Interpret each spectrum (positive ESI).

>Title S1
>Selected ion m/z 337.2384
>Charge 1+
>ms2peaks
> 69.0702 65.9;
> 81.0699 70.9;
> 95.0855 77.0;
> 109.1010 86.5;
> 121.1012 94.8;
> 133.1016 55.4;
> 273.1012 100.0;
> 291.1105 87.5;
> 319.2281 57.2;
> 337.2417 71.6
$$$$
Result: Precursor loses H2O to 319.2281. Small ions: 133.1016 C10H13+, 121.1012 C9H13+, 109.1010 C8H13+, 95.0855 C7H11+, 81.0699 C6H9+, 69.0702 C5H9+. No confident formula. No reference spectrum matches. Retention time: 3.5 min.

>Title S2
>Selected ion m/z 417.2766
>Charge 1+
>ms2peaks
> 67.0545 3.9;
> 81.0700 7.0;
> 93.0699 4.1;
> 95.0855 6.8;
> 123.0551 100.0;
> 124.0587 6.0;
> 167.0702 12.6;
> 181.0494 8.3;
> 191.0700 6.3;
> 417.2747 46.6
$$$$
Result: Small ions: 95.0855 C7H11+, 81.0700 C6H9+. Formula candidates: C21H41N2O4S+ 0.12. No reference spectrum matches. Retention time: 3.6 min.

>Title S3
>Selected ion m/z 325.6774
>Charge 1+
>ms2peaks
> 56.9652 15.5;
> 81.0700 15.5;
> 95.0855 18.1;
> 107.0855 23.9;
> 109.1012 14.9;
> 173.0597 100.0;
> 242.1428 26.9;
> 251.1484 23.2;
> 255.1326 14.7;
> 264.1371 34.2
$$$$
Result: Small ions: 109.1012 C8H13+, 107.0855 C8H11+, 95.0855 C7H11+, 81.0700 C6H9+. No confident formula. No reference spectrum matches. Retention time: 3.6 min.

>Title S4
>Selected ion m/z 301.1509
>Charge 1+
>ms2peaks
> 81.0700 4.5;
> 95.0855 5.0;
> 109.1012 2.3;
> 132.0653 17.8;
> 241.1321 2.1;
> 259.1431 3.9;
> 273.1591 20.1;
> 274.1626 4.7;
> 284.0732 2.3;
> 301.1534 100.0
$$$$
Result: Small ions: 132.0653 C5H10NO3+, 109.1012 C8H13+, 95.0855 C7H11+, 81.0700 C6H9+. No confident formula. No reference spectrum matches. Retention time: 3.8 min.

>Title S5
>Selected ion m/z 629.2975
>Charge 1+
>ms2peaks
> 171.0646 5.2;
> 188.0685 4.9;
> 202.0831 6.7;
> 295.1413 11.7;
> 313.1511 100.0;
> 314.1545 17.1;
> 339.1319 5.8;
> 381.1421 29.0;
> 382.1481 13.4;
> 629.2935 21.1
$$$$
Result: Ion C33H42N4NaO7+, likely [M+Na]+ of C33H42N4O7; structure open. Likely class: Tetrapyrroles and derivatives. Confidence 0.83. Retention time: 3.9 min.
Peak formulas, by exact mass: m/z 188.0685 C9H11NNaO2+ | m/z 629.2935 precursor

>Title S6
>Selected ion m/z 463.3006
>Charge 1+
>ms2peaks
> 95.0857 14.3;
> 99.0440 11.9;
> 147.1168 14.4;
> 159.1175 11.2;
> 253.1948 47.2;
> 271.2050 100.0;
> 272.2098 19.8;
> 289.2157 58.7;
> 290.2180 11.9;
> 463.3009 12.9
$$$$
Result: Small ions: 159.1175 C12H15+, 147.1168 C11H15+, 95.0857 C7H11+. Formula candidates: C22H43N2O8+ 0.17. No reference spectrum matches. Retention time: 4.5 min.

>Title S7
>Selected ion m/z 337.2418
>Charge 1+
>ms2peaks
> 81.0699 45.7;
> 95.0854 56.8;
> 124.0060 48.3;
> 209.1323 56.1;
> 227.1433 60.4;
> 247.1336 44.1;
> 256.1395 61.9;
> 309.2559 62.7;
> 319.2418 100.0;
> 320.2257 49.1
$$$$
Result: Small ions: 95.0854 C7H11+, 81.0699 C6H9+. No confident formula. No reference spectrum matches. Retention time: 4.7 min.

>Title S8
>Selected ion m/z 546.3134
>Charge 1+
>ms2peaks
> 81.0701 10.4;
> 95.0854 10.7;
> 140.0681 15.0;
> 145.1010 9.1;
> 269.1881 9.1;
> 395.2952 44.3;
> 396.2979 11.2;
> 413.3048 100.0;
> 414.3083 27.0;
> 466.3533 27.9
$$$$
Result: Small ions: 145.1010 C11H13+, 95.0854 C7H11+, 81.0701 C6H9+. No confident formula. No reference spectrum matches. Retention time: 4.9 min.

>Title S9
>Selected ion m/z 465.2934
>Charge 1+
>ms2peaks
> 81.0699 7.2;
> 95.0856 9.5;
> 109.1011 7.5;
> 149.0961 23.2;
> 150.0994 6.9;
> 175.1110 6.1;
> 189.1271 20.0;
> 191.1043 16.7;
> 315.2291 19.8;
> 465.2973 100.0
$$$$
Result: Best ion formula, uncertain: C28H42NaO4+. Confidence 0.50. Retention time: 5.2 min.
Peak formulas, by exact mass: m/z 81.0699 C6H9+ | m/z 95.0856 C7H11+ | m/z 109.1011 C8H13+ | m/z 149.0961 C10H13O+ | m/z 175.1110 C12H15O+ | m/z 189.1271 C13H17O+ | m/z 191.1043 C10H16NaO2+ | m/z 315.2291 C19H32NaO2+ | m/z 465.2973 precursor

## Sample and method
Organism: Mus musculus
Acquired on: Q Exactive
Strain: C57BL/6N
Method: C18 UHPLC, Q Exactive, positive mode
Material: feces
Project: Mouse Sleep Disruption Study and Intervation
